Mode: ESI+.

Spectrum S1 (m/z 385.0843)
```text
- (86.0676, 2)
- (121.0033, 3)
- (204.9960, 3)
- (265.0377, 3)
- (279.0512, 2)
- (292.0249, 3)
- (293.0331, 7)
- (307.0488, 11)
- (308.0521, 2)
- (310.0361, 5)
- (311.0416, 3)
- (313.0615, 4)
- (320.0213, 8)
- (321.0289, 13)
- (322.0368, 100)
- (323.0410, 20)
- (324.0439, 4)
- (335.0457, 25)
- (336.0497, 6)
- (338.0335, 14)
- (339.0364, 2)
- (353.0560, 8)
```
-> Tentative formulas, best first: C17H16F3N2O3S+ 0.34. Observed at 186 s.

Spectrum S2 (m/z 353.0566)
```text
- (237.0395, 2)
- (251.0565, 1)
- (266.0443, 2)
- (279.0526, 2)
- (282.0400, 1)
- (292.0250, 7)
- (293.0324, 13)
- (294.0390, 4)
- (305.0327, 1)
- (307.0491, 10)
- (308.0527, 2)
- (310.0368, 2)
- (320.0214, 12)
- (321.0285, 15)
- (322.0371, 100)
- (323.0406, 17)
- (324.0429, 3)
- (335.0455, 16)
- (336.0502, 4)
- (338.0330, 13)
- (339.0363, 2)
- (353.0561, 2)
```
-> Precursor loses H2O to 335.0455, CH4O to 321.0285, CH2O2 to 307.0491. Tentative formulas, best first: C13H13N4O6S+ 0.10. Observed at 184 s.

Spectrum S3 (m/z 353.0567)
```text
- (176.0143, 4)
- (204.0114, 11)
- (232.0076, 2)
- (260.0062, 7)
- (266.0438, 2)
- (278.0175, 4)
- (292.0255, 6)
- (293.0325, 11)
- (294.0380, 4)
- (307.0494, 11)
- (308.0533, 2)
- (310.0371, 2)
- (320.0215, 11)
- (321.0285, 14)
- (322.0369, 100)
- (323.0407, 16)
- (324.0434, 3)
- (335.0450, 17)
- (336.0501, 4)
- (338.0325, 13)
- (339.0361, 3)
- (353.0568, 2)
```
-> Precursor loses H2O to 335.0450, CH4O to 321.0285, CH2O2 to 307.0494. Observed at 182 s.

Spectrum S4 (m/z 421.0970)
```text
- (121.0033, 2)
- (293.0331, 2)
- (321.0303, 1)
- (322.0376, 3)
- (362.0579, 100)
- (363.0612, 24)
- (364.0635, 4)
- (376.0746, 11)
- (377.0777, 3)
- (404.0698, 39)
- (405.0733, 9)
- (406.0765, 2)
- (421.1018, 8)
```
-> Precursor loses NH3 to 404.0698, CH3NO to 376.0746. Observed at 187 s.

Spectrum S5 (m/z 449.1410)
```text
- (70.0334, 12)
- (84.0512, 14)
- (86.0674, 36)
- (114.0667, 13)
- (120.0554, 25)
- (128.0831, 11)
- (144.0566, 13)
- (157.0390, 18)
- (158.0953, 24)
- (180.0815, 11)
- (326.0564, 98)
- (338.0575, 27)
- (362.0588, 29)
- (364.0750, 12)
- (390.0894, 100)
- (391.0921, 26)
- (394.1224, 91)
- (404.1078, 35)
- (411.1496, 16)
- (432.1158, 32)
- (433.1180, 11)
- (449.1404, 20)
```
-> Small ions: 120.0554 C6H6N3+. Observed at 183 s.

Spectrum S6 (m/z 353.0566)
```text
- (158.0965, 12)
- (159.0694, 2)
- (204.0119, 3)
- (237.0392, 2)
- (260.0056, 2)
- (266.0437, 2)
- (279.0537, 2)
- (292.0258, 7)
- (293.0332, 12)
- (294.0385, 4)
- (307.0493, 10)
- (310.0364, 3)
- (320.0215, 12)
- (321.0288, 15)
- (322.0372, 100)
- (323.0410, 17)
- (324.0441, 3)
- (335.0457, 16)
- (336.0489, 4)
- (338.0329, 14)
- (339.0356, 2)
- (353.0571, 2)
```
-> Precursor loses H2O to 335.0457, CH4O to 321.0288, CH2O2 to 307.0493. Tentative formulas, best first: C13H13N4O6S+ 0.14. Observed at 181 s.

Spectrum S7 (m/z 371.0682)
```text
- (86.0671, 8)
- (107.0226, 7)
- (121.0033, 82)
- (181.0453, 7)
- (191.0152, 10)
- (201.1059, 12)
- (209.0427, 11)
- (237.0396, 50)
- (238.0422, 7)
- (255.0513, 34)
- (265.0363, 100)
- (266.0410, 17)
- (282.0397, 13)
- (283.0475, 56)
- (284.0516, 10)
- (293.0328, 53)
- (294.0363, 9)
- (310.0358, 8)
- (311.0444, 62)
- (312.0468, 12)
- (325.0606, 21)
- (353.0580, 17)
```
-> Precursor loses H2O to 353.0580, CH2O2 to 325.0606. Tentative formulas, best first: C16H14F3N2O3S+ 0.55; C11H20N2O8PS+ 0.08. Top candidate: [M+H]+ of C16H13F3N2O3S. Under C16H14F3N2O3S+: assigned ions: 353.0580 C16H12F3N2O2S+, 325.0606 C15H12F3N2OS+, 311.0444 C14H10F3N2OS+, 310.0358 C14H10F2NO3S+, 283.0475 C16H6F3N2+, 237.0396 C9H11F2O3S+, 191.0152 C10H7O2S+. Observed at 186 s.

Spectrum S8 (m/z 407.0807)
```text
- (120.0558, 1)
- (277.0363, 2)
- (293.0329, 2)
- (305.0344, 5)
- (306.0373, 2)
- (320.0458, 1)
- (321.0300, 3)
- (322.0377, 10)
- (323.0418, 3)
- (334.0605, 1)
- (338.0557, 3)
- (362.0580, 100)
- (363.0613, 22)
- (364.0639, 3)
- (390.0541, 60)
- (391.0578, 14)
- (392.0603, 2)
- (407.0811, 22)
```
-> Precursor loses NH3 to 390.0541, CH3NO to 362.0580. Observed at 184 s.

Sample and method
Species: Boletopsis grisea group
Instrument: impact HD
Study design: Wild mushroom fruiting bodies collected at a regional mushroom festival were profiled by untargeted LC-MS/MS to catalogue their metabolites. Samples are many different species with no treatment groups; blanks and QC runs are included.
Extract: methanol
Setting: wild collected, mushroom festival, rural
Material: mushroom fruiting body tissue
Title: Mount Pisgah Mushrooms 2019 Samples
